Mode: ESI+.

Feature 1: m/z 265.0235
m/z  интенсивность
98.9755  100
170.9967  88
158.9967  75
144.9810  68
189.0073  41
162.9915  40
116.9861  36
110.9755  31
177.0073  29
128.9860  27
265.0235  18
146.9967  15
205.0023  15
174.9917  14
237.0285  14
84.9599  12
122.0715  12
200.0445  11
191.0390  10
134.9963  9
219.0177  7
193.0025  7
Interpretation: Likely calcium adduct ion: CaC7H13O8+. Elutes at 16 s.

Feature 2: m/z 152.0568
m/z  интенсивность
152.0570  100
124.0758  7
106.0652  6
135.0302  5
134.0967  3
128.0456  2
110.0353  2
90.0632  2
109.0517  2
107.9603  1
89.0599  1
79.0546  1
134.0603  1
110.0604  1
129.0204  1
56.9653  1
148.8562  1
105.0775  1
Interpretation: The ion is C5H6N5O+. Elutes at 22 s.

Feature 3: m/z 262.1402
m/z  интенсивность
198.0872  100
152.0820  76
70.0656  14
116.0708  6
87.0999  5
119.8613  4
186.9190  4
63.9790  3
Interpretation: Small ions: 116.0708 C5H10NO2+, 70.0656 C4H8N+. Tentative formulas, best first: C10H20N3O5+ (81% of fragment height). Elutes at 21 s.

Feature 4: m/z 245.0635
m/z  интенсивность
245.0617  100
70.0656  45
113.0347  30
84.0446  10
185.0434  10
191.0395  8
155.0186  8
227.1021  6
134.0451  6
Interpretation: Losses from the precursor: C2H4O2 to 185.0434. Small ions: 113.0347 C4H5N2O2+, 84.0446 C4H6NO+, 70.0656 C4H8N+. Elutes at 17 s.

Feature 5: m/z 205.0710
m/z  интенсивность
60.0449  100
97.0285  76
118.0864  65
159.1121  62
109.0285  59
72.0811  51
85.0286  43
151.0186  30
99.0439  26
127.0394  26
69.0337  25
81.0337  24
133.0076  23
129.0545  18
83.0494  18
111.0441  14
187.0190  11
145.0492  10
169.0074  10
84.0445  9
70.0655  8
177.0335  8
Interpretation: The ion is C8H13O6+. A better scan would help confirm this. Elutes at 21 s.

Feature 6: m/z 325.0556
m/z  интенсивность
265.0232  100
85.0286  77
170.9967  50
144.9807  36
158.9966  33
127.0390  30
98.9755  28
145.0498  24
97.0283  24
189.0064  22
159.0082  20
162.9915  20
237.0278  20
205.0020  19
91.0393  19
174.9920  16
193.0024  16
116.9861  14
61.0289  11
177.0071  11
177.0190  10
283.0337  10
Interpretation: Small ions: 145.0498 C6H9O4+, 127.0390 C6H7O3+, 97.0283 C5H5O2+, 91.0393 C3H7O3+, 85.0286 C4H5O2+, 61.0289 C2H5O2+. Elutes at 17 s.

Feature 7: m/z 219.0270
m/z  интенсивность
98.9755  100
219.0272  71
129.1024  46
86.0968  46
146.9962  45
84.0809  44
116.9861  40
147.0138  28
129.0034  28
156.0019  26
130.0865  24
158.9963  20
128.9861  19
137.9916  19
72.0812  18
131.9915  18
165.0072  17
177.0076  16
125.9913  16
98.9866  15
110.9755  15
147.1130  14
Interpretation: Unknown. Elutes at 16 s.

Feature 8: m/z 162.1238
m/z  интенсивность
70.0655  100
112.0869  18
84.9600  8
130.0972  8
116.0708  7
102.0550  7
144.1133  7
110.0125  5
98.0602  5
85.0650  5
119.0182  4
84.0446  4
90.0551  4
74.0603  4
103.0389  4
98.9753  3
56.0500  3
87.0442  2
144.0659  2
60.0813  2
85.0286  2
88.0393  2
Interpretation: Ion C6H16N3O2+, likely [M+H]+ of C6H15N3O2; structure open. Elutes at 18 s.
Peak assignments: 70.0655 = C4H8N+ (C2H8N2O2 lost); 84.0446 = C4H6NO+ (C2H10N2O lost); 85.0650 = C5H9O+ (CH7N3O lost); 98.0602 = C5H8NO+ (CH8N2O lost); 102.0550 = C4H8NO2+ (C2H8N2 lost); 112.0869 = C5H10N3+ (CH6O2 lost); 116.0708 = C5H10NO2+ (CH6N2 lost); 130.0972 = C5H12N3O+ (CH4O lost); 144.1133 = C6H14N3O+ (H2O lost)

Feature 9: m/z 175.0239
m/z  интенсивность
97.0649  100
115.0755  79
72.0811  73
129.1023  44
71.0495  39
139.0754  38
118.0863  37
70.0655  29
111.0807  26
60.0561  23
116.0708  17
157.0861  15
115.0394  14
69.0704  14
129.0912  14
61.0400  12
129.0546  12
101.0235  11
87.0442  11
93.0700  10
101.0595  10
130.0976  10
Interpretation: Losses from the precursor: C2H2O3 to 101.0235. Small ions: 115.0394 C5H7O3+, 101.0235 C4H5O3+, 87.0442 C4H7O2+, 71.0495 C4H7O+. Elutes at 21 s.

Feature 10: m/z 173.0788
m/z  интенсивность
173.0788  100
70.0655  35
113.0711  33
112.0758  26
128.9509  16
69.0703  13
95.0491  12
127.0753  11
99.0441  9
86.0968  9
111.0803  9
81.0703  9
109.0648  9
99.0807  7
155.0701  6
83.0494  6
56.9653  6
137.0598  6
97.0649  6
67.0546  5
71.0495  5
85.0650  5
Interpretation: Small ions: 155.0701 C8H11O3+, 113.0711 C5H9N2O+, 111.0803 C7H11O+, 99.0441 C5H7O2+, 70.0655 C4H8N+. Elutes at 23 s.

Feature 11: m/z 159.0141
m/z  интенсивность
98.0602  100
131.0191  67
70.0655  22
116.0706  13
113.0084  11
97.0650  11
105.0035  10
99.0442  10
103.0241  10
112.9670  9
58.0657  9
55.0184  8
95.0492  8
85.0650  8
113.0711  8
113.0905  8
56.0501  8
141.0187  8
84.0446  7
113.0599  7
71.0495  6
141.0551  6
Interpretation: Losses from the precursor: CO to 131.0191, CH2O2 to 113.0084. Elutes at 20 s.

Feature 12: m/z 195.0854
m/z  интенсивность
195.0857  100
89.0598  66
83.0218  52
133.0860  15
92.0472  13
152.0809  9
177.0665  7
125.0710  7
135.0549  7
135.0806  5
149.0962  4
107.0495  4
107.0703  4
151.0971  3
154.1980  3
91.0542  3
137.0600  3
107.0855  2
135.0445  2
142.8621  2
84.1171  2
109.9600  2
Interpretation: Ion C6H12N4NaO2+, likely [M+Na]+ of C6H12N4O2; structure open. Elutes at 23 s.
Ranked candidates for C6H12N4O2 [M+Na]+: NC(=O)NC1CCCN1C(N)=O (in silico) (0.16); Crotonylidene diurea, CC1CC(NC(N)=O)NC(=O)N1 (0.10); something else (0.74)
Peak assignments: 89.0598 = C4H9O2+; 92.0472 = C4H7NNa+; 125.0710 = C6H9N2O+ (H3N2NaO lost); 195.0857 = C6H12N4NaO2+ (precursor)

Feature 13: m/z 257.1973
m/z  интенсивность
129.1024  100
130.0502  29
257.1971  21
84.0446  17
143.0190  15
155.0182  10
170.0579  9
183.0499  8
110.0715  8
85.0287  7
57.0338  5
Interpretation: Possibly a dimer of the ion at 129.1024. Small ions: 129.1024 C6H13N2O+, 110.0715 C5H8N3+, 84.0446 C4H6NO+. Tentative formulas, best first: C12H25N4O2+ (54% of fragment height). Elutes at 18 s.

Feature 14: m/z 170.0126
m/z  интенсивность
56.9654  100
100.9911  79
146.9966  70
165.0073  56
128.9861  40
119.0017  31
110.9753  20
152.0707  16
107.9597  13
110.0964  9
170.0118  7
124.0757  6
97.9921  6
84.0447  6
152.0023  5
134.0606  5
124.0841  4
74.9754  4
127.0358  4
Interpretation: Likely calcium adduct ion: CaC5H8NO3+. Elutes at 19 s.

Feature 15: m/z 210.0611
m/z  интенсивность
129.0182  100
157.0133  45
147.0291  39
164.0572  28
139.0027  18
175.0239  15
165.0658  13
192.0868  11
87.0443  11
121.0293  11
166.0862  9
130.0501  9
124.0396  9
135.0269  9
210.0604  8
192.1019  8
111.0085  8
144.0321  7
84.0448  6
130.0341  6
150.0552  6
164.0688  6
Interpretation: [M+NH4]+ of C6H8O7; best candidate, uncertain: Citric acid, O=C(O)CC(O)(CC(=O)O)C(=O)O. Class: Carboxylic acids and derivatives. Elutes at 21 s.
Ranked candidates for C6H8O7 [M+NH4]+: Citric acid, O=C(O)CC(O)(CC(=O)O)C(=O)O (0.57); 2-(dioxiran-3-ylmethyl)-2-hydroxybutanedioic acid, O=C(O)CC(O)(CC1OO1)C(=O)O (0.08); 1-hydroxypropane-1,1,3-tricarboxylic acid, O=C(O)CCC(O)(C(=O)O)C(=O)O (0.04); something else (0.31)
Peak assignments: 87.0443 = C4H7O2+; 111.0085 = C5H3O3+ (CH9NO4 lost); 129.0182 = C5H5O4+ (CH7NO3 lost); 147.0291 = C5H7O5+ (CH5NO2 lost); 157.0133 = C6H5O5+ (2 H2O + NH3 lost); 175.0239 = C6H7O6+ (H2O + NH3 lost); 210.0604 = C6H12NO7+ (precursor)

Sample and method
Organism: Homo sapiens
Instrument: Q Exactive
Material: skin swab
Project: Pharm vs Control Skin study
